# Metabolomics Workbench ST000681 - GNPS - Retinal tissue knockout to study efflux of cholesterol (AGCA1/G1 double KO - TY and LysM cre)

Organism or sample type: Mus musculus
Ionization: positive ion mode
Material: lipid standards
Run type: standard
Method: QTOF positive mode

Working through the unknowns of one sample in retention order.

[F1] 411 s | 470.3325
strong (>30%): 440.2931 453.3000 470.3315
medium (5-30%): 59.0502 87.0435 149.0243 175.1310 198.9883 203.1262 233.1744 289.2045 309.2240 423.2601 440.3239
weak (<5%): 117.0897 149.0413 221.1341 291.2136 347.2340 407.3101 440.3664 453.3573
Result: Fragments with one fitting formula: 87.0435 C4H7O2+, 59.0502 C3H7O+.

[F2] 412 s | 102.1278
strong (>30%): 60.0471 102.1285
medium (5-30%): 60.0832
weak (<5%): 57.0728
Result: Best ion formula, uncertain: C6H16N+.

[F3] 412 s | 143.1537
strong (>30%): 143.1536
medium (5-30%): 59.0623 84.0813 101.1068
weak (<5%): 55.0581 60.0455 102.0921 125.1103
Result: Likely formula C8H18N2 ([M+H]+, ion C8H19N2+).

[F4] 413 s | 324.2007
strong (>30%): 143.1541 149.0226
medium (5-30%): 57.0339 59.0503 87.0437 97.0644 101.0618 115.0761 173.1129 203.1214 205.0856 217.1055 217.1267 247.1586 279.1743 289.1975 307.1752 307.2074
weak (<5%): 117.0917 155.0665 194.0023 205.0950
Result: Best ion formula, uncertain: C14H30NO7+. This spectrum alone may not be enough to confirm it.
Assigned peaks: 57.0339: C3H5O+; 59.0503: C3H7O+; 87.0437: C4H7O2+; 97.0644: C6H9O+; 115.0761: C6H11O2+; 117.0917: C6H13O2+; 149.0226: C8H5O3+; 307.1752: C14H27O7+

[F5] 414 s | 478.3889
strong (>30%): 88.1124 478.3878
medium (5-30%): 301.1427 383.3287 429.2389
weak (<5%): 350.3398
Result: Best ion formula, uncertain: C29H52NO4+.
Assigned peaks: 88.1124: C5H14N+; 383.3287: C27H43O+; 478.3878: precursor

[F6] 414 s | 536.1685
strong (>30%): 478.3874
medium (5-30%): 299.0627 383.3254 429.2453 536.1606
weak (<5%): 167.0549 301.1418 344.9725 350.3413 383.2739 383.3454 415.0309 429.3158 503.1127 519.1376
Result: Likely siloxane background ion. This scan alone may not settle the call.

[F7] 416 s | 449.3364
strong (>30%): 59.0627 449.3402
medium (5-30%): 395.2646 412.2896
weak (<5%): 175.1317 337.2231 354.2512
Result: Composition C29H46NaO2+; not identified further. Possibly formed in the source. Much of the strong signal is not assigned to this ion.

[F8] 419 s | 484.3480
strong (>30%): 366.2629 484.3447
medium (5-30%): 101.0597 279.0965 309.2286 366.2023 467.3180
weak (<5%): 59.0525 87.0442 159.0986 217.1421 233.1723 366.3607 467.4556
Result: Neutral losses: NH3 to 467.3180.
